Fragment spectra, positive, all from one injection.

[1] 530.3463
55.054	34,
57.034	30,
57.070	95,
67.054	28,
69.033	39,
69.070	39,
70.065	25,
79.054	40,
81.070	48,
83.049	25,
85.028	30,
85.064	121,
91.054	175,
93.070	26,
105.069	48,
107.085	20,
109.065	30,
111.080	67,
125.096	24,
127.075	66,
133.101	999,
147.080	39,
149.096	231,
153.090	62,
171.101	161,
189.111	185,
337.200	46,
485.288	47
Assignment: Best ion formula, uncertain: C31H48NO6+. A better scan would help confirm this. RT = 510 s

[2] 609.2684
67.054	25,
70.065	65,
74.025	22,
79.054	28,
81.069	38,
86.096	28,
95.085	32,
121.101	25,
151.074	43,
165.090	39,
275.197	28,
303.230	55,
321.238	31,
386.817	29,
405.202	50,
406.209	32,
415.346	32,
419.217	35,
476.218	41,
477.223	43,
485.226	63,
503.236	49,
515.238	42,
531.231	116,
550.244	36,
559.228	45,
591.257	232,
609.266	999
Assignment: Losses from the precursor: H2O to 591.257. Assigned ions: 591.257 C31H33F6N4O+, 303.230 C18H30F3+, 70.065 C4H8N+. Best ion formula, uncertain: C31H35F6N4O2+. RT = 510 s

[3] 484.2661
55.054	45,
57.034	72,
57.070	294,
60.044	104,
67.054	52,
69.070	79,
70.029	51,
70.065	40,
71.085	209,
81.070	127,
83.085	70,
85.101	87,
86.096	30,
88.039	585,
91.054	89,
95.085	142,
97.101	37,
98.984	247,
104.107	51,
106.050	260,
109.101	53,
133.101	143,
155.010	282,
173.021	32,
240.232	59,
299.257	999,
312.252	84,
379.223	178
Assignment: A weak lead: LPS 15:0, C21H42NO9P, [M+H]+. A better scan would help confirm this. RT = 511 s

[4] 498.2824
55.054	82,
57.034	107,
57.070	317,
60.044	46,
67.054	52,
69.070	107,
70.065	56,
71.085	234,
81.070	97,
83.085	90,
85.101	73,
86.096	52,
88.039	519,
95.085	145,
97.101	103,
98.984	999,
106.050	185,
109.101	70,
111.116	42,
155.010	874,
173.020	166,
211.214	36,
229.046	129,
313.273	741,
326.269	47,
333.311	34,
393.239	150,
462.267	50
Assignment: Assigned ions: 313.273 C19H37O3+, 155.010 C3H8O5P+, 98.984 H4O4P+, 88.039 C3H6NO2+, 71.085 C5H11+, 57.070 C4H9+. A weak lead: LPS 16:0, C22H44NO9P, [M+H]+. RT = 511 s

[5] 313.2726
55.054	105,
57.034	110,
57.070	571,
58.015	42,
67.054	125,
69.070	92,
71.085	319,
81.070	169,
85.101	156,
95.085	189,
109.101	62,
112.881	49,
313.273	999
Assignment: A weak lead: MG 16:0, C19H38O4, [M+H-H2O]+. A better scan would help confirm this. RT = 512 s

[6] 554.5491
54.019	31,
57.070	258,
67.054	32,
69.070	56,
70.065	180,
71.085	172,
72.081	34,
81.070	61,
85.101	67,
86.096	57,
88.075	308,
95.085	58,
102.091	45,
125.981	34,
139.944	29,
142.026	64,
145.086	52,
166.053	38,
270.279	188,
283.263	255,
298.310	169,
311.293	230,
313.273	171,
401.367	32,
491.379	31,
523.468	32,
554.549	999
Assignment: Best ion formula, uncertain: C35H72NO3+. A better scan would help confirm this. RT = 512 s

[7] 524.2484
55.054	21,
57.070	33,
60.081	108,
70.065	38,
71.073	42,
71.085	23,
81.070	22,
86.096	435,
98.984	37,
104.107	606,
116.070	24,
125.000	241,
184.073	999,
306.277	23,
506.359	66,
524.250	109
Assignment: By mass alone: 104.107 C5H14NO+, 86.096 C5H12N+, 60.081 C3H10N+. Candidate ion formulas, none certain: C24H39NNaO10+ (score 0.13, explains 88%). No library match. RT = 512 s

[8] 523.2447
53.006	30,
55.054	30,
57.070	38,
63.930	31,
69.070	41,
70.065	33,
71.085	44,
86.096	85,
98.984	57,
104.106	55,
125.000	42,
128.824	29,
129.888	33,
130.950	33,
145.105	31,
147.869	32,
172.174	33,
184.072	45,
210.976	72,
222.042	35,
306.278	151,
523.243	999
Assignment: By mass alone: 104.106 C5H14NO+, 86.096 C5H12N+, 71.085 C5H11+. Formula: undetermined. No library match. RT = 513 s

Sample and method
Organism or sample type: Mus musculus
Mass spectrometer: Q Exactive
Study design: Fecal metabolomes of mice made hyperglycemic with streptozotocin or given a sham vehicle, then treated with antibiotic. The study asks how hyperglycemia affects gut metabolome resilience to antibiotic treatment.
Strain: C57BL/6J
Method: Q Exactive
Material: feces
Project: Hyperglycemic Gut Antibiotic Resilience
